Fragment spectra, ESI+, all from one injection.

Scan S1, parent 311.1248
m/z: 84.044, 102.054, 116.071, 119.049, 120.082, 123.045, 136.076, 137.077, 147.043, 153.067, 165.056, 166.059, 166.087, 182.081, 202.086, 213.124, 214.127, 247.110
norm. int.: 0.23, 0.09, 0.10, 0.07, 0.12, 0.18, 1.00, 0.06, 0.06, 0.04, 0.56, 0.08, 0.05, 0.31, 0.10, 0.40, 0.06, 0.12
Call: [M+H]+ of C14H18N2O6, probably Glutamyltyrosine, NC(CCC(=O)NC(Cc1ccc(O)cc1)C(=O)O)C(=O)O. Class: Carboxylic acids and derivatives. RT = 1.5 min.
Chance of each structure for C14H18N2O6 [M+H]+: Glutamyltyrosine, NC(CCC(=O)NC(Cc1ccc(O)cc1)C(=O)O)C(=O)O, p=0.85; something else, p=0.15
Assigned peaks: m/z 213.124 C10H17N2O3+ (loss of C4H2O3); m/z 202.086 C12H12NO2+; m/z 182.081 C9H12NO3+ (piece *NC(Cc1ccc(O)cc1)C(=O)O); m/z 166.087 C9H12NO2+; m/z 136.076 C8H10NO+ tyrosine immonium; m/z 123.045 C7H7O2+; m/z 119.049 C8H7O+; m/z 116.071 C5H10NO2+; m/z 102.054 C4H8NO2+ (piece *CCC(N)C(=O)O); m/z 84.044 C4H6NO+

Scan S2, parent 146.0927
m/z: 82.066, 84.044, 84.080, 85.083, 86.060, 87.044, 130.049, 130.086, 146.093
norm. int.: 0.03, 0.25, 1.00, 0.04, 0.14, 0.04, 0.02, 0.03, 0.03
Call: The ion is C5H12N3O2+. This scan alone may not settle the call. RT = 0.7 min

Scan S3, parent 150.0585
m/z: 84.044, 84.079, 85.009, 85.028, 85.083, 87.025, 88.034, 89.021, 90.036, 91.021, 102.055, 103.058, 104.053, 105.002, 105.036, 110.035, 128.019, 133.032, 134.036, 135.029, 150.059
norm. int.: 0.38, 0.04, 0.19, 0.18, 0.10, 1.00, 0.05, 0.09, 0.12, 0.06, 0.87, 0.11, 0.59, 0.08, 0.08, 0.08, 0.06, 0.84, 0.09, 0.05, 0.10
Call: The ion is C5H12NO2S+. Class: Carboxylic acids and derivatives. RT = 0.8 min.
Assigned peaks: m/z 150.059 C5H12NO2S+ (precursor); m/z 133.032 C5H9O2S+ (loss of NH3); m/z 105.036 C4H9OS+ (loss of CH3NO); m/z 104.053 C4H10NS+ (loss of CH2O2); m/z 102.055 C4H8NO2+ (loss of CH4S); m/z 91.021 C3H7OS+ (loss of C2H5NO); m/z 85.028 C4H5O2+ (loss of CH7NS); m/z 84.044 C4H6NO+ (loss of CH6OS)

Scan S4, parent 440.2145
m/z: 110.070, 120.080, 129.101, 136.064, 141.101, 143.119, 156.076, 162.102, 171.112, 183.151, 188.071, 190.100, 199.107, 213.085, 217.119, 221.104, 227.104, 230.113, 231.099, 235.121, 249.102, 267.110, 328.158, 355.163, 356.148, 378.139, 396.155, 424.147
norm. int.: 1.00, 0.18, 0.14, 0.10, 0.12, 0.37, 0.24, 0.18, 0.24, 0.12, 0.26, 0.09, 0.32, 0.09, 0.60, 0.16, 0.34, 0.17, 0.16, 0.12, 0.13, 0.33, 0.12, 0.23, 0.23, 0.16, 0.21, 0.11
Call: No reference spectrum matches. Formula: undetermined. By mass alone: 162.102 C9H12N3+, 156.076 C6H10N3O2+, 143.119 C7H15N2O+, 120.080 C8H10N+. Commonly read as 120.080 (phenylalanine immonium), though other structures fit. RT = 3.0 min

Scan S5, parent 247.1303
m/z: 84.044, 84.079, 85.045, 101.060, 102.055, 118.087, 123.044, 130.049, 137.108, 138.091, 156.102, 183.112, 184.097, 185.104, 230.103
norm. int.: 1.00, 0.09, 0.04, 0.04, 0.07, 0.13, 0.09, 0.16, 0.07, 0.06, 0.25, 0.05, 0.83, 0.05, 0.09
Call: Tentatively gamma-glutamylvaline, CC(C)C(NC(=O)CCC(N)C(=O)O)C(=O)O (C10H18N2O5, [M+H]+). RT = 1.3 min.
Chance of each structure for C10H18N2O5 [M+H]+: gamma-glutamylvaline, CC(C)C(NC(=O)CCC(N)C(=O)O)C(=O)O, p=0.55; 2-amino-5-[[(1S)-1-carboxybutyl]amino]-5-oxopentanoic acid, CCCC(NC(=O)CCC(N)C(=O)O)C(=O)O, p=0.04; H-glu-val-oh, CC(C)C(NC(=O)C(N)CCC(=O)O)C(=O)O, p=0.03; something else, p=0.38
Assigned peaks: m/z 230.103 C10H16NO5+ (loss of NH3); m/z 184.097 C9H14NO3+ (loss of CH5NO2); m/z 183.112 C9H15N2O2+ (loss of CH2O2 + H2O); m/z 156.102 C8H14NO2+ (loss of C2H5NO3); m/z 138.091 C8H12NO+; m/z 137.108 C8H13N2+; m/z 130.049 C5H8NO3+; m/z 123.044 C7H7O2+; m/z 118.087 C5H12NO2+; m/z 102.055 C4H8NO2+; m/z 101.060 C5H9O2+; m/z 84.044 C4H6NO+

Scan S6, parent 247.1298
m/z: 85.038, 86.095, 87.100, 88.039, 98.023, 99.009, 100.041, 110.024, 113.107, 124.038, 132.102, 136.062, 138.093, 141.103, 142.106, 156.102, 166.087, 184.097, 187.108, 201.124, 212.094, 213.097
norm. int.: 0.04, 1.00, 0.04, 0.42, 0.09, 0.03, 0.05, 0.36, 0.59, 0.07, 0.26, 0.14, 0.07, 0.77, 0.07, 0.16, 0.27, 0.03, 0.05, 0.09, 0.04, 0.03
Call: [M+H]+ of C10H18N2O5; a weak lead is aspartylleucine, CC(C)CC(NC(=O)C(N)CC(=O)O)C(=O)O or something close to it. RT = 2.0 min.
Chance of each structure for C10H18N2O5 [M+H]+: aspartylleucine, CC(C)CC(NC(=O)C(N)CC(=O)O)C(=O)O, p=0.63; Asp-Ile, CCC(C)C(NC(=O)C(N)CC(=O)O)C(=O)O, p=0.08; something else, p=0.29
Assigned peaks: m/z 201.124 C9H17N2O3+ (loss of CH2O2); m/z 187.108 C8H15N2O3+ (loss of C2H4O2); m/z 156.102 C8H14NO2+ (loss of C2H5NO3); m/z 141.103 C7H13N2O+; m/z 132.102 C6H14NO2+; m/z 124.038 C6H6NO2+; m/z 113.107 C6H13N2+; m/z 110.024 C5H4NO2+; m/z 98.023 C4H4NO2+; m/z 88.039 C3H6NO2+

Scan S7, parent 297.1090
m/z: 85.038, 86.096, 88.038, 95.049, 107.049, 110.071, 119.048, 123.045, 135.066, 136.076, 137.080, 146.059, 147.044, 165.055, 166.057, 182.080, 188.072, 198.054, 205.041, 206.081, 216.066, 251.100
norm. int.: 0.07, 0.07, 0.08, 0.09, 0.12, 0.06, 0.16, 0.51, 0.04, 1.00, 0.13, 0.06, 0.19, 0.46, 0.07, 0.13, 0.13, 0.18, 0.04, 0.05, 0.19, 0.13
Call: [M+H]+ of C13H16N2O6; probably Aspartyltyrosine, NC(CC(=O)O)C(=O)NC(Cc1ccc(O)cc1)C(=O)O or a near isomer. Class: Carboxylic acids and derivatives. RT = 1.4 min.
Chance of each structure for C13H16N2O6 [M+H]+: Aspartyltyrosine, NC(CC(=O)O)C(=O)NC(Cc1ccc(O)cc1)C(=O)O, p=0.70; NC(CC(=O)NC(Cc1ccc(O)cc1)C(=O)O)C(=O)O, p=0.03; something else, p=0.27
Assigned peaks: m/z 216.066 C12H10NO3+ (loss of CH7NO3); m/z 206.081 C11H12NO3+ (loss of C2H5NO3); m/z 198.054 C12H8NO2+ (loss of CH9NO4); m/z 188.072 C11H10NO2+; m/z 165.055 C9H9O3+; m/z 147.044 C9H7O2+; m/z 146.059 C9H8NO+; m/z 136.076 C8H10NO+; m/z 123.045 C7H7O2+; m/z 107.049 C7H7O+; m/z 95.049 C6H7O+; m/z 86.096 C5H12N+

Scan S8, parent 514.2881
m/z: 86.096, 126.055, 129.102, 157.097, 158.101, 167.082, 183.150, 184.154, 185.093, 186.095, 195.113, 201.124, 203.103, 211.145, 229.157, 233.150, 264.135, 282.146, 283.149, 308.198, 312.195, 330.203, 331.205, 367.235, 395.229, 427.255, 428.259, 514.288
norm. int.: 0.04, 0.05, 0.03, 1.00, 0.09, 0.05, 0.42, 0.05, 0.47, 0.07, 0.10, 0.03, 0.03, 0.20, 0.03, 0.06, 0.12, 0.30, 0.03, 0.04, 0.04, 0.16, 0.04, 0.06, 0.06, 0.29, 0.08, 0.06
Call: Likely formula C23H39N5O8 ([M+H]+, ion C23H40N5O8+). RT = 3.4 min.
Chance of each structure for C23H39N5O8 [M+H]+: CCC(C)C(NC(=O)C1CCCN1C(=O)C1CCCN1C(=O)C(N)CO)C(=O)NC(C(=O)O)C(C)O (in silico), p=0.10; CC(C)CC(NC(=O)C1CCCN1C(=O)C1CCCN1C(=O)C(N)CO)C(=O)NC(C(=O)O)C(C)O (in silico), p=0.06; something else, p=0.84
Assigned peaks: m/z 514.288 C23H40N5O8+ (precursor); m/z 427.255 C20H35N4O6+ (loss of C3H5NO2); m/z 395.229 C19H31N4O5+; m/z 330.203 C15H28N3O5+; m/z 312.195 C20H26NO2+; m/z 282.146 C13H20N3O4+; m/z 264.135 C13H18N3O3+; m/z 233.150 C10H21N2O4+; m/z 211.145 C11H19N2O2+; m/z 195.113 C10H15N2O2+; m/z 185.093 C8H13N2O3+; m/z 183.150 C10H19N2O+; m/z 167.082 C8H11N2O2+; m/z 157.097 C7H13N2O2+; m/z 126.055 C6H8NO2+

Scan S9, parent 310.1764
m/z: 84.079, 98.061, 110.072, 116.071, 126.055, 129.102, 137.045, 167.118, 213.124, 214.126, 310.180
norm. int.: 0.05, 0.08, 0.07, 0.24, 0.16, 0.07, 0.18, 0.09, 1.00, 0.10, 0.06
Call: [M+H]+ of C15H23N3O4; a weak lead is Pro-Pro-Pro, O=C(O)C1CCCN1C(=O)C1CCCN1C(=O)C1CCCN1 or something close to it. RT = 1.3 min.
Chance of each structure for C15H23N3O4 [M+H]+: Pro-Pro-Pro, O=C(O)C1CCCN1C(=O)C1CCCN1C(=O)C1CCCN1, p=0.67; something else, p=0.33
Assigned peaks: m/z 213.124 C10H17N2O3+ (loss of C5H7NO); m/z 167.118 C9H15N2O+; m/z 129.102 C6H13N2O+; m/z 126.055 C6H8NO2+; m/z 116.071 C5H10NO2+; m/z 110.072 C5H8N3+; m/z 98.061 C5H8NO+

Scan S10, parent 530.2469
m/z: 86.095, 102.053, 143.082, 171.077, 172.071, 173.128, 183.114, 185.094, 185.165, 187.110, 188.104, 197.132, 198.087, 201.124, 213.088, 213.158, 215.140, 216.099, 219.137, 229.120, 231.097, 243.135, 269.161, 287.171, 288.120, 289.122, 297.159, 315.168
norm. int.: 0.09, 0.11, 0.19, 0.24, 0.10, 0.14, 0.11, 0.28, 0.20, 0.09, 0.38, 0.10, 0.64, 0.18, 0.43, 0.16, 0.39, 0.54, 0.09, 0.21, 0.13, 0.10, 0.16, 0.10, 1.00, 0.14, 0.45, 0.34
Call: Best ion formula, uncertain: C22H36N5O10+. RT = 3.3 min.
Assigned peaks: m/z 297.159 C15H23NO5+•; m/z 288.120 C11H18N3O6+; m/z 287.171 C12H23N4O4+; m/z 243.135 C11H19N2O4+; m/z 231.097 C9H15N2O5+; m/z 229.120 C13H15N3O+•; m/z 219.137 C14H19O2+; m/z 216.099 C8H14N3O4+; m/z 215.140 C10H19N2O3+; m/z 213.088 C12H11N3O+•; m/z 201.124 C9H17N2O3+; m/z 198.087 C8H12N3O3+; m/z 197.132 C15H17+; m/z 188.104 C7H14N3O3+; m/z 185.165 C10H21N2O+; m/z 185.094 C11H11N3+•; m/z 173.128 C8H17N2O2+; m/z 172.071 C6H10N3O3+; m/z 171.077 C7H11N2O3+; m/z 143.082 C6H11N2O2+

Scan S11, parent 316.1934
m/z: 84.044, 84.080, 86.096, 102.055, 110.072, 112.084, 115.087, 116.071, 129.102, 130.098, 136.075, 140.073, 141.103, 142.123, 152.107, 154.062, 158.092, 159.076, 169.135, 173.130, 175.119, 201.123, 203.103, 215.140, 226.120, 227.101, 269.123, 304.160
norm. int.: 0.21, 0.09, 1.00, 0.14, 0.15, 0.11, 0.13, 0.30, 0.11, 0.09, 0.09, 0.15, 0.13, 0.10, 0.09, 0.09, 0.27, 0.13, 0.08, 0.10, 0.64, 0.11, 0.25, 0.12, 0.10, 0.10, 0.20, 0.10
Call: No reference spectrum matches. Tentative formulas, best first: C19H26NO3+ (score 0.20, explains 41%). By mass alone: 142.123 C8H16NO+, 116.071 C5H10NO2+, 115.087 C5H11N2O+, 102.055 C4H8NO2+, 86.096 C5H12N+, 84.080 C5H10N+, 84.044 C4H6NO+. Commonly read as 86.096 (leucine or isoleucine immonium), 84.044 (glutamate or glutamine fragment), though other structures fit. RT = 3.3 min

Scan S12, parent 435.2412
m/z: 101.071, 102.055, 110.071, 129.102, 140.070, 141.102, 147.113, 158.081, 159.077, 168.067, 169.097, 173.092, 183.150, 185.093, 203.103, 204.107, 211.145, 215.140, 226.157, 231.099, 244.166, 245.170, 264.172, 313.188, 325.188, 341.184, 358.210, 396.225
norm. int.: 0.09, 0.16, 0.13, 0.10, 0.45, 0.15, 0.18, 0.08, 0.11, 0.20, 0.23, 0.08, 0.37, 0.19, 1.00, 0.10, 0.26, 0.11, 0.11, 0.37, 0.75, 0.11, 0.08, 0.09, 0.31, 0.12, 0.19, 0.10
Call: Probably not a sample metabolite as such: magnesium adduct ion, MgC15H38N3O8Na+. RT = 3.3 min

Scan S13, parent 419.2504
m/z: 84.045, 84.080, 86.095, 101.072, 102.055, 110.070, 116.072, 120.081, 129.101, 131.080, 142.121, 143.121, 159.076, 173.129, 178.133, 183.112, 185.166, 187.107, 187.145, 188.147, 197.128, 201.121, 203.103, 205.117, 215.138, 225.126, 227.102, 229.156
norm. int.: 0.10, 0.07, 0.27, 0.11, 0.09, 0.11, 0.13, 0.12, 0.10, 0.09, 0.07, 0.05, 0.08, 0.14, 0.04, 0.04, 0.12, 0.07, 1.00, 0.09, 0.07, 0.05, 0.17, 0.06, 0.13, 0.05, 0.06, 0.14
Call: Likely formula C18H34N4O7 ([M+H]+, ion C18H35N4O7+). This scan alone may not settle the call. RT = 3.2 min.
Assigned peaks: m/z 229.156 C14H19N3+•; m/z 227.102 C10H15N2O4+; m/z 215.138 C10H19N2O3+; m/z 203.103 C8H15N2O4+; m/z 197.128 C10H17N2O2+; m/z 187.145 C9H19N2O2+; m/z 187.107 C8H15N2O3+; m/z 183.112 C9H15N2O2+; m/z 178.133 C10H16N3+; m/z 173.129 C8H17N2O2+; m/z 159.076 C6H11N2O3+; m/z 129.101 C6H13N2O+; m/z 120.081 C8H10N+; m/z 110.070 C5H8N3+; m/z 102.055 C4H8NO2+; m/z 101.072 C4H9N2O+; m/z 84.045 C4H6NO+

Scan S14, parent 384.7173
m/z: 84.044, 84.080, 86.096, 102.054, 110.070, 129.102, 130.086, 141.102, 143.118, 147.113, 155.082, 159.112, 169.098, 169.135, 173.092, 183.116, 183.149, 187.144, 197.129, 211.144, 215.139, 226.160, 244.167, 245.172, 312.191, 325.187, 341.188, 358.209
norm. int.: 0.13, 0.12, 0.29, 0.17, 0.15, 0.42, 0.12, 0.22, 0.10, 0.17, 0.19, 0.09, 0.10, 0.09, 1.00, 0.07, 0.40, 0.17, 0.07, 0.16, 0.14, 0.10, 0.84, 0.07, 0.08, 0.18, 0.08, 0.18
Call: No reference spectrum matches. Formula: undetermined. By mass alone: 147.113 C6H15N2O2+, 130.086 C6H12NO2+, 102.054 C4H8NO2+, 86.096 C5H12N+, 84.044 C4H6NO+. Commonly read as 86.096 (leucine or isoleucine immonium), though other structures fit. RT = 3.3 min

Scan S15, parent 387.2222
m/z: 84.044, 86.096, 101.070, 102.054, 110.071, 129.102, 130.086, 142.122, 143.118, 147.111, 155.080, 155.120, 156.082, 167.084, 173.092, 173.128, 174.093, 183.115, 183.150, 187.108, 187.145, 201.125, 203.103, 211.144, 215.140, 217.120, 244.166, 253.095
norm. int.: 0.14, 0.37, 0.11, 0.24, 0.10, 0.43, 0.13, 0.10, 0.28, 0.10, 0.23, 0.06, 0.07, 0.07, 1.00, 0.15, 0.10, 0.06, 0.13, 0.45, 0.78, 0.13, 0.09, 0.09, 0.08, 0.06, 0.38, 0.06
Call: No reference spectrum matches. Formula: undetermined. By mass alone: 110.071 C5H8N3+, 102.054 C4H8NO2+, 101.070 C4H9N2O+, 86.096 C5H12N+, 84.044 C4H6NO+. Commonly read as 86.096 (leucine or isoleucine immonium), though other structures fit. RT = 3.2 min

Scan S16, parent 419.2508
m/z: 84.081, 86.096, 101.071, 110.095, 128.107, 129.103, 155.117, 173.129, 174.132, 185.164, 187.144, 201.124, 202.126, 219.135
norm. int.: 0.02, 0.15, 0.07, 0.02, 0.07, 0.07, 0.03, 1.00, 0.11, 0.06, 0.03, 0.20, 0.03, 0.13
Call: Likely formula C18H34N4O7 ([M+H]+, ion C18H35N4O7+). RT = 3.2 min.
Assigned peaks: m/z 219.135 C9H19N2O4+; m/z 201.124 C9H17N2O3+; m/z 185.164 C10H21N2O+; m/z 173.129 C8H17N2O2+; m/z 129.103 C6H13N2O+; m/z 128.107 C7H14NO+; m/z 101.071 C4H9N2O+; m/z 86.096 C5H12N+

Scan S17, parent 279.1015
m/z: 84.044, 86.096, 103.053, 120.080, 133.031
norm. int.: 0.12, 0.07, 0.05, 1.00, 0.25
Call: Tentatively gamma-Glutamylmethionine, CSCCC(NC(=O)CCC(N)C(=O)O)C(=O)O (C10H18N2O5S, [M+H]+). Class: Carboxylic acids and derivatives. This scan alone may not settle the call. RT = 1.6 min.
Chance of each structure for C10H18N2O5S [M+H]+: gamma-Glutamylmethionine, CSCCC(NC(=O)CCC(N)C(=O)O)C(=O)O, p=0.70; something else, p=0.30
Assigned peaks: m/z 133.031 C5H9O2S+; m/z 120.080 C8H10N+; m/z 86.096 C5H12N+; m/z 84.044 C4H6NO+

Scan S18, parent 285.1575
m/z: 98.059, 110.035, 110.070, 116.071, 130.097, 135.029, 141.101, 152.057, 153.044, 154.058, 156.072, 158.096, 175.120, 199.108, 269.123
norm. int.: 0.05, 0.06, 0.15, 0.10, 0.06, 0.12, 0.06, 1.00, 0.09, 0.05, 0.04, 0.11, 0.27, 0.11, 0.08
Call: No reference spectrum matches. Formula: undetermined. By mass alone: 158.096 C11H12N+, 116.071 C5H10NO2+, 110.070 C5H8N3+, 110.035 C4H4N3O+. Commonly read as 110.070 (histidine immonium), though other structures fit. RT = 1.3 min

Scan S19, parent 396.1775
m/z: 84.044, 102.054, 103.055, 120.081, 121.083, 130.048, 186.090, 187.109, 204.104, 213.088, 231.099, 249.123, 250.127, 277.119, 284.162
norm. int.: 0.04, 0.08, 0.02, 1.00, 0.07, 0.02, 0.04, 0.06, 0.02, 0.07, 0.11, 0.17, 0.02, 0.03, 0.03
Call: [M+H]+ of C18H25N3O7; a weak lead is Phe-Glu-Thr, CC(O)C(NC(=O)C(CCC(=O)O)NC(=O)C(N)Cc1ccccc1)C(=O)O or something close to it. RT = 3.2 min.
Chance of each structure for C18H25N3O7 [M+H]+: Phe-Glu-Thr, CC(O)C(NC(=O)C(CCC(=O)O)NC(=O)C(N)Cc1ccccc1)C(=O)O, p=0.40; Glu-Phe-Thr, CC(O)C(NC(=O)C(Cc1ccccc1)NC(=O)C(N)CCC(=O)O)C(=O)O, p=0.20; something else, p=0.40
Assigned peaks: m/z 249.123 C13H17N2O3+; m/z 231.099 C12H13N3O2+•; m/z 213.088 C9H13N2O4+; m/z 187.109 C8H15N2O3+; m/z 186.090 C12H12NO+; m/z 120.081 C8H10N+; m/z 102.054 C4H8NO2+

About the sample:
Species: Kyphosus hawaiiensis
Acquired on: maXis
Preparation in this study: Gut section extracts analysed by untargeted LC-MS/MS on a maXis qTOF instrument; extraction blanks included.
Setting: farmed
Material: gut (foregut or midgut)
Treatment: Sargassum diet
Project: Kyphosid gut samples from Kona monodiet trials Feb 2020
Tags: fish, seaweed, digestion, metabolomics
